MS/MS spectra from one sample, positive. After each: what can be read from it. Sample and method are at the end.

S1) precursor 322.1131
- Mid: 220.0539,202.0710 [C8H12NO5+],198.0877,184.0604 [C8H10NO4+],166.0530,161.0626,160.0607 [C6H10NO4+],160.0438,138.0552 [C7H8NO2+],134.0271,132.1020 [C6H14NO2+],130.0499 [C5H8NO3+],116.0708 [C5H10NO2+],115.0587,114.0665,114.0552 [C5H8NO2+],110.0717,102.0555 [C4H8NO2+],100.0762 [C5H10NO+],86.0971 [C5H12N+],86.0605 [C4H8NO+],85.0291 [C4H5O2+],84.0450 [C4H6NO+],70.0658 [C4H8N+]
- High: 143.0536,142.0500 [C6H8NO3+],130.0864 [C6H12NO2+],84.0814 [C5H10N+]
Assignment: Likely formula C12H19NO9 ([M+H]+, ion C12H20NO9+). It comes off at 113 s.

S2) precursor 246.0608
- Low: 147.0763,130.0864 [C6H12NO2+],130.0500,129.1023,116.0709 [C5H10NO2+],70.0294 [C3H4NO+]
- Mid: 246.0604 [precursor],229.1174,228.0499 [C9H10NO6+ (H2O lost)],182.0435,138.0550 [C7H8NO2+],126.0915,102.0553 [C4H8NO2+],100.0397 [C4H6NO2+],95.0132 [C5H3O2+],87.0558,85.0290 [C4H5O2+],84.0813 [C5H10N+],84.0450 [C4H6NO+],74.0243 [C2H4NO2+],73.0291 [C3H5O2+],72.0815,71.0692,70.0658 [C4H8N+]
- High: 174.0397 [C6H8NO5+ (C3H4O2 lost)],133.0608,128.0343 [C5H6NO3+],86.0970
Assignment: Ion formula probably C9H12NO7+. It comes off at 99 s.

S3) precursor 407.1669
- Low: 344.1341,182.0567,181.0954,159.0762,130.0502,108.0560,102.0553 [C4H8NO2+],101.0713 [C4H9N2O+],84.0812,81.0452,72.0815
- Mid: 407.1646 [precursor],362.1458 [C16H20N5O5+ (CH3NO lost)],310.1143 [C12H16N5O5+ (C5H7NO lost)],292.1038 [C12H14N5O4+],265.0930 [C11H13N4O4+],264.1089 [C11H14N5O3+],247.0824 [C11H11N4O3+],227.1025 [C10H15N2O4+],116.0709 [C5H10NO2+],110.0716 [C5H8N3+],84.0449 [C4H6NO+],70.0658 [C4H8N+]
- High: 390.1406 [C17H20N5O6+ (NH3 lost)],293.0879 [C12H13N4O5+],181.0720 [C7H9N4O2+],164.0454 [C7H6N3O2+],136.0506 [C6H6N3O+]
Assignment: Likely formula C17H22N6O6 ([M+H]+, ion C17H23N6O6+). It comes off at 108 s.

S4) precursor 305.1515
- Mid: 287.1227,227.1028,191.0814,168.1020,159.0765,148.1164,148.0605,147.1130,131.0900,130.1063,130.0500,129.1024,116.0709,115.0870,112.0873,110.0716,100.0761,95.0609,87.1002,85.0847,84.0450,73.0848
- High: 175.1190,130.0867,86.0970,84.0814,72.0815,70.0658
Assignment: Small ions: 159.0765 C6H11N2O3+, 148.0605 C5H10NO4+, 147.1130 C6H15N2O2+, 130.0867 C6H12NO2+, 130.0500 C5H8NO3+, 129.1024 C6H13N2O+, 116.0709 C5H10NO2+, 115.0870 C5H11N2O+, 112.0873 C5H10N3+, 110.0716 C5H8N3+, 100.0761 C5H10NO+, 95.0609 C5H7N2+, 86.0970 C5H12N+, 84.0814 C5H10N+, 84.0450 C4H6NO+. Possible markers: 110.0716 (histidine immonium), 86.0970 (leucine or isoleucine immonium), 84.0814 (lysine or pipecolate immonium). It comes off at 105 s.

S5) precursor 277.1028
- Mid: 259.0935 [C10H15N2O6+ (H2O lost)],213.0869 [C9H13N2O4+ (CH2O2 + H2O lost)],199.0712 [C8H11N2O4+ (C2H6O3 lost)],182.0447 [C8H8NO4+ (C2H9NO3 lost)],172.0966 [C8H14NO3+],167.0814 [C8H11N2O2+],158.0447 [C6H8NO4+],154.0497 [C7H8NO3+],140.0341 [C6H6NO3+],138.0550 [C7H8NO2+],130.0863 [C6H12NO2+],130.0499 [C5H8NO3+],128.0707 [C6H10NO2+],118.0865 [C5H12NO2+],116.0708 [C5H10NO2+],114.0552 [C5H8NO2+],112.0759 [C6H10NO+],112.0395 [C5H6NO2+],111.0555 [C5H7N2O+],98.0604 [C5H8NO+],96.0448 [C5H6NO+],86.0605 [C4H8NO+],84.0813 [C5H10N+],70.0658 [C4H8N+]
- High: 200.0553 [C8H10NO5+ (C2H7NO2 lost)],195.0764 [C9H11N2O3+ (CH6O4 lost)],126.0550 [C6H8NO2+],84.0449 [C4H6NO+]
Assignment: Tentatively 4,5-diacetamido-3,6-dihydroxyoxane-2-carboxylic acid, CC(=O)NC1C(O)OC(C(=O)O)C(O)C1NC(C)=O or a related isomer (C10H16N2O7, [M+H]+). It comes off at 110 s.
Chance of each structure for C10H16N2O7 [M+H]+: 4,5-diacetamido-3,6-dihydroxyoxane-2-carboxylic acid, CC(=O)NC1C(O)OC(C(=O)O)C(O)C1NC(C)=O: 0.39; 4,5-diacetamido-2,3-dihydroxy-6-oxohexanoic acid, CC(=O)NC(C=O)C(NC(C)=O)C(O)C(O)C(=O)O: 0.09; something else: 0.52

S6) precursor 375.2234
- Low: 357.2139 [C16H29N4O5+ (H2O lost)],285.1811 [C14H25N2O4+ (C2H6N2O2 lost)],262.1405 [C10H20N3O5+],242.1861 [C12H24N3O2+],229.1183 [C10H17N2O4+],183.1129 [C9H15N2O2+],175.1192,158.0925,138.0916,132.1019,130.0501,101.1076,88.0398,84.0450,74.0243 [C2H4NO2+],70.0294
- Mid: 358.1971 [C16H28N3O6+ (NH3 lost)],184.0968 [C9H14NO3+],155.1178 [C8H15N2O+],70.0658 [C4H8N+]
- High: 375.2239 [precursor],260.1968 [C12H26N3O3+],201.1234 [C9H17N2O3+],147.1128 [C6H15N2O2+],130.0864 [C6H12NO2+],129.1024 [C6H13N2O+],86.0970 [C5H12N+],84.0814 [C5H10N+]
Assignment: Tentatively aspartylisoleucyllysine, CCC(C)C(NC(=O)C(N)CC(=O)O)C(=O)NC(CCCCN)C(=O)O or a related isomer (C16H30N4O6, [M+H]+). It comes off at 106 s.
Chance of each structure for C16H30N4O6 [M+H]+: aspartylleucyllysine, CC(C)CC(NC(=O)C(N)CC(=O)O)C(=O)NC(CCCCN)C(=O)O: 0.10; aspartylisoleucyllysine, CCC(C)C(NC(=O)C(N)CC(=O)O)C(=O)NC(CCCCN)C(=O)O: 0.09; something else: 0.81

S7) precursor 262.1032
- Mid: 217.1176,217.0824 [C8H13N2O5+ (CH3NO lost)],200.0916,199.1077,199.0711 [C8H11N2O4+ (CH5NO2 lost)],174.0761 [C7H12NO4+ (C2H4N2O2 lost)],158.0812 [C7H12NO3+],146.0923 [C5H12N3O2+],144.0656 [C6H10NO3+],131.0535,130.0864 [C6H12NO2+],116.0709 [C5H10NO2+],114.0552 [C5H8NO2+],112.0760 [C6H10NO+],98.0605 [C5H8NO+],88.0398 [C3H6NO2+],74.0243 [C2H4NO2+]
- High: 181.0607 [C8H9N2O3+ (CH7NO3 lost)],148.0605 [C5H10NO4+],130.0500 [C5H8NO3+],128.0708 [C6H10NO2+],118.0865 [C5H12NO2+],102.0554 [C4H8NO2+],86.0606 [C4H8NO+],84.0814 [C5H10N+],84.0450 [C4H6NO+],70.0658 [C4H8N+],70.0294 [C3H4NO+]
Assignment: Likely formula C9H15N3O6 ([M+H]+, ion C9H16N3O6+). It comes off at 94 s.
Chance of each structure for C9H15N3O6 [M+H]+: aspartylglutamine, NC(=O)CCC(NC(=O)C(N)CC(=O)O)C(=O)O: 0.14; gamma-Glutamylasparagine, NC(=O)CC(NC(=O)CCC(N)C(=O)O)C(=O)O: 0.11; Aspartyl-Gamma-glutamate, NC(CCC(=O)NC(=O)C(N)CC(=O)O)C(=O)O: 0.11; Asn-Glu, NC(=O)CC(N)C(=O)NC(CCC(=O)O)C(=O)O: 0.06; glu-asn, NC(=O)CC(NC(=O)C(N)CCC(=O)O)C(=O)O: 0.03; something else: 0.55

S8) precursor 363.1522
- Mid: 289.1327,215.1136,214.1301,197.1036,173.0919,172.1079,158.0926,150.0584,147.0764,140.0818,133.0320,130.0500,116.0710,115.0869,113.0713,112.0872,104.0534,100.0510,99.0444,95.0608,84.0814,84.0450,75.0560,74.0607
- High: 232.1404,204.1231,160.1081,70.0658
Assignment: Small ions: 173.0919 C7H13N2O3+, 172.1079 C7H14N3O2+, 160.1081 C6H14N3O2+, 158.0926 C6H12N3O2+, 147.0764 C5H11N2O3+, 140.0818 C6H10N3O+, 130.0500 C5H8NO3+, 116.0710 C5H10NO2+, 115.0869 C5H11N2O+, 113.0713 C5H9N2O+, 112.0872 C5H10N3+, 100.0510 C3H6N3O+, 99.0444 C5H7O2+, 95.0608 C5H7N2+, 84.0814 C5H10N+, 84.0450 C4H6NO+. It comes off at 98 s.

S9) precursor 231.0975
- Mid: 215.1028,205.1082,198.0759,197.0921,191.1033,174.0762 [C7H12NO4+ (C2H3NO lost)],173.0921 [C7H13N2O3+ (C2H2O2 lost)],172.0605 [C7H10NO4+ (C2H5NO lost)],170.0812 [C8H12NO3+ (CH3NO2 lost)],169.0963,152.0706 [C8H10NO2+ (CH5NO3 lost)],142.0863 [C7H12NO2+ (C2H3NO3 lost)],127.0868 [C6H11N2O+],118.0865 [C5H12NO2+],114.0552 [C5H8NO2+],112.0760 [C6H10NO+],108.0560,102.0554 [C4H8NO2+],70.0658 [C4H8N+]
- High: 187.1077 [C8H15N2O3+ (CO2 lost)],130.0864 [C6H12NO2+],130.0500 [C5H8NO3+],128.0708 [C6H10NO2+],88.0398 [C3H6NO2+],86.0970 [C5H12N+],84.0813 [C5H10N+],84.0450 [C4H6NO+],72.0814 [C4H10N+]
Assignment: Likely formula C9H14N2O5 ([M+H]+, ion C9H15N2O5+). It comes off at 112 s.

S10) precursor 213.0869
- Mid: 197.1290,196.0799,171.0765 [C7H11N2O3+ (C2H2O lost)],170.0648,168.0865,168.0769,155.0821 [C7H11N2O2+ (C2H2O2 lost)],140.0711 [C7H10NO2+ (C2H3NO2 lost)],125.0712 [C6H9N2O+ (C3H4O3 lost)],115.0870 [C5H11N2O+ (C4H2O3 lost)],111.0748,111.0555 [C5H7N2O+],101.0172,100.1126,100.0761 [C5H10NO+],98.0605 [C5H8NO+],97.0764 [C5H9N2+],82.0657 [C5H8N+],75.0640,72.0815 [C4H10N+],71.0692
- High: 141.0746,110.0716,85.0483,84.0814 [C5H10N+],84.0450 [C4H6NO+],74.0608 [C3H8NO+],70.0658 [C4H8N+]
Assignment: Likely formula C9H12N2O4 ([M+H]+, ion C9H13N2O4+). It comes off at 98 s.

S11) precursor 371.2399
- Low: 371.2387 [precursor],237.1347,166.1339
- Mid: 195.1129 [C10H15N2O2+],194.1289 [C10H16N3O+],167.1179 [C9H15N2O+],70.0658 [C4H8N+]
- High: 254.1611 [C11H20N5O2+],118.0865 [C5H12NO2+]
Assignment: Likely formula C16H30N6O4 ([M+H]+, ion C16H31N6O4+). A better scan would help confirm this. It comes off at 118 s.

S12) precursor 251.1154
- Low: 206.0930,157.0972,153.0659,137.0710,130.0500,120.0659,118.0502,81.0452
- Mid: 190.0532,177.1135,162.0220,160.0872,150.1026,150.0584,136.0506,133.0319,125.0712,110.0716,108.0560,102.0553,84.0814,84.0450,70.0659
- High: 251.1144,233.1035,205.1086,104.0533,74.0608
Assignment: Small ions: 160.0872 C9H10N3+, 150.1026 C8H12N3+, 125.0712 C6H9N2O+, 110.0716 C5H8N3+, 108.0560 C5H6N3+, 102.0553 C4H8NO2+, 84.0814 C5H10N+, 84.0450 C4H6NO+. It comes off at 95 s.

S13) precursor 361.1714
- Mid: 345.1380,327.1291,230.1131 [C9H16N3O4+],217.0821 [C8H13N2O5+],197.1038 [C8H13N4O2+],173.0920 [C7H13N2O3+],171.0763 [C7H11N2O3+],140.0821 [C6H10N3O+],133.0609 [C4H9N2O3+],129.1022 [C6H13N2O+],129.0660 [C5H9N2O2+],128.0710 [C6H10NO2+],126.0552 [C6H8NO2+],118.0863 [C5H12NO2+],113.0712 [C5H9N2O+],110.0716 [C5H8N3+],101.0714 [C4H9N2O+],84.0813 [C5H10N+],72.0815 [C4H10N+],70.0294 [C3H4NO+]
- High: 232.1404,204.1231 [C9H18NO4+],160.1080 [C6H14N3O2+],147.0764 [C5H11N2O3+],130.0500 [C5H8NO3+],84.0449 [C4H6NO+],74.0607 [C3H8NO+],70.0658 [C4H8N+]
Assignment: Ion formula probably C14H25N4O7+. It comes off at 95 s.

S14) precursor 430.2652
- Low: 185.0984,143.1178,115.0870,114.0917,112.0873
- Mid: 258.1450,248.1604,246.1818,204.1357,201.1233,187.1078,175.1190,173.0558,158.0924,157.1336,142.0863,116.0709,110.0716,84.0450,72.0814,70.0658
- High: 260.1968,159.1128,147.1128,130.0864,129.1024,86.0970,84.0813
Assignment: Small ions: 173.0558 C6H9N2O4+, 159.1128 C7H15N2O2+, 158.0924 C6H12N3O2+, 157.1336 C8H17N2O+, 147.1128 C6H15N2O2+, 142.0863 C7H12NO2+, 130.0864 C6H12NO2+, 129.1024 C6H13N2O+, 116.0709 C5H10NO2+, 110.0716 C5H8N3+, 86.0970 C5H12N+, 84.0813 C5H10N+, 84.0450 C4H6NO+. Possible markers: 86.0970 (leucine or isoleucine immonium), 84.0813 (lysine or pipecolate immonium). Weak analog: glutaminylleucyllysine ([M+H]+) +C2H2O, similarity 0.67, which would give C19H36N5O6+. It comes off at 104 s.

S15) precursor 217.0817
- Mid: 200.0907,200.0730,182.0806,172.0962,160.0604 [C6H10NO4+ (C2H3NO lost)],159.0847,158.0809 [C7H12NO3+ (CHNO2 lost)],158.0187,145.0687,130.0500 [C5H8NO3+ (C3H5NO2 lost)],126.0915 [C7H12NO+ (CHNO4 lost)],114.0553 [C5H8NO2+],102.0917 [C5H12NO+],98.0605 [C5H8NO+],96.0449 [C5H6NO+],87.0638,85.0289 [C4H5O2+],70.0665
- High: 200.1281,155.0811 [C7H11N2O2+ (CH2O3 lost)],154.0862,144.0656 [C6H10NO3+ (C2H3NO2 lost)],126.0551 [C6H8NO2+ (C2H5NO3 lost)],97.0289 [C5H5O2+],86.0606 [C4H8NO+],84.0813 [C5H10N+],84.0449 [C4H6NO+],74.0607 [C3H8NO+]
Assignment: Likely formula C8H12N2O5 ([M+H]+, ion C8H13N2O5+). It comes off at 94 s.
Chance of each structure for C8H9NO5 [M+NH4]+: Clavulanic acid, O=C(O)C1C(=CCO)OC2CC(=O)N21: 0.16; something else: 0.84

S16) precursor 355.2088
- Low: 268.1292 [C12H18N3O4+ (C3H9N3 lost)],258.1562 [C10H20N5O3+ (C5H7NO lost)],223.1213,195.1252 [C9H15N4O+],181.0973 [C9H13N2O2+],180.1132 [C9H14N3O+],180.0768 [C8H10N3O2+],173.0920 [C7H13N2O3+],166.0976 [C8H12N3O+],153.0662 [C7H9N2O2+],140.0818 [C6H10N3O+],125.1075 [C7H13N2+],125.0711 [C6H9N2O+],124.0760 [C7H10NO+],110.0716 [C5H8N3+],84.0814 [C5H10N+]
- Mid: 338.1823 [C15H24N5O4+ (NH3 lost)],296.1605 [C14H22N3O4+ (CH5N3 lost)],183.1242 [C8H15N4O+],153.1022 [C8H13N2O+],152.0819 [C7H10N3O+],141.1023 [C7H13N2O+],116.0709 [C5H10NO2+],112.0872 [C5H10N3+],96.0813 [C6H10N+],70.0658 [C4H8N+]
- High: 355.2087 [precursor],199.1078 [C9H15N2O3+]
Assignment: Likely formula C15H26N6O4 ([M+H]+, ion C15H27N6O4+). It comes off at 106 s.

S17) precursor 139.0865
- Low: 121.0761,111.0556
- Mid: 99.0557 [C4H7N2O+ (C3H4 lost)],95.0608 [C5H7N2+ (C2H4O lost)],93.0452 [C5H5N2+ (C2H6O lost)]
- High: 139.0865 [precursor],121.0398,81.0453 [C4H5N2+ (C3H6O lost)]
Assignment: Likely formula C7H10N2O ([M+H]+, ion C7H11N2O+). It comes off at 100 s.
Chance of each structure for C7H10N2O [M+H]+: 4-(1H-imidazol-5-yl)butan-2-one, CC(=O)CCc1cnc[nH]1: 0.34; something else: 0.66

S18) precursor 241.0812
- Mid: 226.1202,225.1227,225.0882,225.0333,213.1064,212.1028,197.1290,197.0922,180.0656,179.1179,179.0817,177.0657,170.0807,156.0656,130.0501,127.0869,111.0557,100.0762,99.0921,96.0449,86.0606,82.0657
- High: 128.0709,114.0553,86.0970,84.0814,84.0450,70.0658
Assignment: Neutral losses: CO2 to 197.0922, CH2O2 + H2O to 177.0657. Small ions: 156.0656 C7H10NO3+, 130.0501 C5H8NO3+, 128.0709 C6H10NO2+, 127.0869 C6H11N2O+, 114.0553 C5H8NO2+, 111.0557 C5H7N2O+, 100.0762 C5H10NO+, 99.0921 C5H11N2+, 96.0449 C5H6NO+, 86.0970 C5H12N+, 86.0606 C4H8NO+, 84.0814 C5H10N+, 84.0450 C4H6NO+, 82.0657 C5H8N+. Possible markers: 86.0970 (leucine or isoleucine immonium), 84.0814 (lysine or pipecolate immonium), 84.0450 (glutamate or glutamine fragment). It comes off at 119 s.

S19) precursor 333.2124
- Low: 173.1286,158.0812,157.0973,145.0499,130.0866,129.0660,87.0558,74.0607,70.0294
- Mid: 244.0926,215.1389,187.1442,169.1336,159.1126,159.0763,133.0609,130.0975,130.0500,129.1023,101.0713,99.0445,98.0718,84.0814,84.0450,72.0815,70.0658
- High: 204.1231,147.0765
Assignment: Small ions: 169.1336 C9H17N2O+, 159.1126 C7H15N2O2+, 159.0763 C6H11N2O3+, 147.0765 C5H11N2O3+, 130.0975 C5H12N3O+, 130.0500 C5H8NO3+, 129.1023 C6H13N2O+, 101.0713 C4H9N2O+, 99.0445 C5H7O2+, 98.0718 C4H8N3+, 84.0814 C5H10N+, 84.0450 C4H6NO+. Possible markers: 84.0450 (glutamate or glutamine fragment). It comes off at 96 s.

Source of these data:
Study organism: Streptomyces
Acquired on: Q Exactive
Medium: SY
Genotype: wild type
Extract: methanol
Title: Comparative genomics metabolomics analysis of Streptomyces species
